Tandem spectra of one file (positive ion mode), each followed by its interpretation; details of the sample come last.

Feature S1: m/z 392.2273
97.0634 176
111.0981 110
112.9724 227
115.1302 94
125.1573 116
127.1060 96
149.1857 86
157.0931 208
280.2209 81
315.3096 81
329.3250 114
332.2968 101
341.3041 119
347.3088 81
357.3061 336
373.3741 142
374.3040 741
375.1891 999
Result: Tentative composition C18H34NO8+. A better scan would help confirm this. Much of the strong signal is not assigned to this ion. Retention 248 s.

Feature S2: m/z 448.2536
97.0646 900 C6H9O+
99.0437 555 C5H7O2+
101.0596 261 C5H9O2+
109.0646 361 C7H9O+
111.0435 144 C6H7O2+
111.0802 264 C7H11O+
113.0595 999 C6H9O2+
115.0752 730 C6H11O2+
123.0803 246 C8H11O+
125.0593 164 C7H9O2+
131.0702 289 C6H11O3+
141.0910 170 C8H13O2+
157.0854 125 C8H13O3+
165.0907 165 C10H13O2+
169.0859 674 C9H13O3+
187.0967 156 C9H15O4+
318.1885 192
392.1079 192
Result: Tentative composition C21H38NO9+. (p = 0.59). Retention 237 s.

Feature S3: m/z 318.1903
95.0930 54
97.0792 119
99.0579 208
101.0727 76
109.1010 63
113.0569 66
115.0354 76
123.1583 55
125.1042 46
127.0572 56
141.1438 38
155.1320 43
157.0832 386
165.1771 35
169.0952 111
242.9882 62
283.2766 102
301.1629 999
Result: The ion is C15H28NO6+. A better scan would help confirm this. Retention 246 s.

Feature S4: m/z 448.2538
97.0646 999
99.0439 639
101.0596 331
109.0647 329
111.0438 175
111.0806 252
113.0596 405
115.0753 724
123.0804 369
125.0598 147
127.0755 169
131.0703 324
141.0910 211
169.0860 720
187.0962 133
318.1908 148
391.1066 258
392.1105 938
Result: By mass alone: 141.0910 C8H13O2+, 131.0703 C6H11O3+, 127.0755 C7H11O2+, 125.0598 C7H9O2+, 123.0804 C8H11O+, 115.0753 C6H11O2+, 113.0596 C6H9O2+, 111.0806 C7H11O+, 111.0438 C6H7O2+, 109.0647 C7H9O+, 101.0596 C5H9O2+, 99.0439 C5H7O2+, 97.0646 C6H9O+. Retention 250 s.

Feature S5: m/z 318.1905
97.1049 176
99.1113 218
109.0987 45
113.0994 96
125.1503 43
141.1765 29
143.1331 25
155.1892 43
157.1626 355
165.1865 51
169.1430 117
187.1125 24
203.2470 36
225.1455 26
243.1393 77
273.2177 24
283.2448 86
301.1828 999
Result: The ion is C15H28NO6+. A better scan would help confirm this. Much of the strong signal is not assigned to this ion. Retention 235 s.

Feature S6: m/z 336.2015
97.0646 382 C6H9O+
99.0442 134 C5H7O2+
113.0593 190 C6H9O2+
123.0803 266 C8H11O+
130.9423 138
131.0711 148 C6H11O3+
138.0923 169
164.1071 416 C10H14NO+
175.9733 113
204.1388 581 C13H18NO+
218.1542 282 C14H20NO+
222.1491 564 C13H20NO2+
270.8822 117
318.2058 999
318.2431 370
328.1241 119
Result: Tentative composition C15H30NO7+. This ion alone may not settle the call. (p = 0.68). Retention 251 s.

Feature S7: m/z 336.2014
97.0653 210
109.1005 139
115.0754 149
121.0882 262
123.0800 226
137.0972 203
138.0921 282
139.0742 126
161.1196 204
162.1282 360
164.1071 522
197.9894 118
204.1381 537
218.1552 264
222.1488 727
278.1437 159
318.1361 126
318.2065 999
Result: By mass alone: 162.1282 C11H16N+, 115.0754 C6H11O2+, 109.1005 C8H13+, 97.0653 C6H9O+. Retention 239 s.

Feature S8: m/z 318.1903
95.0854 66 C7H11+
97.0645 408 C6H9O+
99.0438 999 C5H7O2+
101.0594 156 C5H9O2+
109.0642 45 C7H9O+
111.0442 51 C6H7O2+
111.0800 52 C7H11O+
113.0594 113 C6H9O2+
115.0752 341 C6H11O2+
123.0805 86 C8H11O+
125.0597 43 C7H9O2+
127.0743 37
137.0961 65 C9H13O+
141.0910 80 C8H13O2+
142.0991 33
145.0496 49 C6H9O4+
157.0859 402 C8H13O3+
169.0862 81 C9H13O3+
Result: Likely formula C15H24O6 ([M+NH4]+, ion C15H28NO6+). (p = 0.88). Retention 245 s.
Possible structures for C15H24O6 [M+NH4]+ (probability): CC=COC1C(C2COC(C)(C)O2)OC2OC(C)(C)OC21 11%; none of these 89%

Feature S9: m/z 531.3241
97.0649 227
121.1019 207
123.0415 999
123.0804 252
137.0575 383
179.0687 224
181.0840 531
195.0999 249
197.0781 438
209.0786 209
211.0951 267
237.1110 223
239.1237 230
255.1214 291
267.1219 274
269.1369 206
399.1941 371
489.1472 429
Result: By mass alone: 123.0804 C8H11O+, 97.0649 C6H9O+. Retention 240 s.

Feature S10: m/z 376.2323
95.0852 89 C7H11+
97.0645 482 C6H9O+
99.0439 999 C5H7O2+
99.0801 89 C6H11O+
101.0594 192 C5H9O2+
109.0647 105 C7H9O+
111.0441 112 C6H7O2+
113.0596 325 C6H9O2+
115.0752 333 C6H11O2+
123.0802 153 C8H11O+
125.0597 116 C7H9O2+
127.0755 120 C7H11O2+
141.0910 193 C8H13O2+
142.0987 287
157.0859 439 C8H13O3+
169.0862 145 C9H13O3+
171.0652 94 C8H11O4+
358.2320 91
Result: Likely formula C18H30O7 ([M+NH4]+, ion C18H34NO7+). A better scan would help confirm this. (p = 0.71). Retention 249 s.

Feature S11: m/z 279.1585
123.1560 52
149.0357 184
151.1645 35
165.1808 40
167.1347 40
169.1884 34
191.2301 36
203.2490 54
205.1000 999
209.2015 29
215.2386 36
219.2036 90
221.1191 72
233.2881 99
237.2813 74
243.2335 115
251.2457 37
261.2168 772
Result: The ion is C16H23O4+. A better scan would help confirm this. Much of the strong signal is not assigned to this ion. Retention 244 s.

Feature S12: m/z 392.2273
95.0854 218 C7H11+
97.0645 871 C6H9O+
99.0439 999 C5H7O2+
101.0600 448 C5H9O2+
109.0649 255 C7H9O+
109.1011 249 C8H13+
111.0442 213 C6H7O2+
111.0802 264 C7H11O+
113.0596 961 C6H9O2+
115.0752 548 C6H11O2+
123.0801 405 C8H11O+
131.0705 179 C6H11O3+
141.0913 267 C8H13O2+
157.0855 211 C8H13O3+
164.1077 293 C10H14NO+
169.0879 205 C12H11N+•
374.2376 252
374.2726 280
Result: Tentative composition C18H34NO8+. (p = 0.64). Retention 248 s.

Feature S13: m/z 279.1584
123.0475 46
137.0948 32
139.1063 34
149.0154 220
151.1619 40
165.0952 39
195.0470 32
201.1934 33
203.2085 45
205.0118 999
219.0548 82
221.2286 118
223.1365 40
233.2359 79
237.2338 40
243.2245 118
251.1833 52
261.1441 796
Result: The ion is C16H23O4+. A better scan would help confirm this. Much of the strong signal is not assigned to this ion. Retention 256 s.

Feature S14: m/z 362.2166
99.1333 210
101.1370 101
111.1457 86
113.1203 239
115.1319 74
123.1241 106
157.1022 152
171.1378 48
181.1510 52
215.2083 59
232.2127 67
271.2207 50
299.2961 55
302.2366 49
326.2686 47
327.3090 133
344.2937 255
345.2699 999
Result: The ion is C17H32NO7+. A better scan would help confirm this. Much of the strong signal is not assigned to this ion. Retention 255 s.

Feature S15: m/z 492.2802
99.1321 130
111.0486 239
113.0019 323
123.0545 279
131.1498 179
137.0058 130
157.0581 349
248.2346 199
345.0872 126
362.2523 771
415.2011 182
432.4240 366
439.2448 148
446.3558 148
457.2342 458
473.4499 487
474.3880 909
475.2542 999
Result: The ion is C23H42NO10+. A better scan would help confirm this. Much of the strong signal is not assigned to this ion. Retention 247 s.

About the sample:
Sample origin: Homo sapiens
Mass spectrometer: LTQ Orbitrap Velos
Time: 0 h
Method: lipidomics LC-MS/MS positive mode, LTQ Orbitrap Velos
Material: hepatocarcinoma cell line cells
Extract: chloroform/methanol lipid phase (MPLEx)
Treatment: Ebola virus infection
Data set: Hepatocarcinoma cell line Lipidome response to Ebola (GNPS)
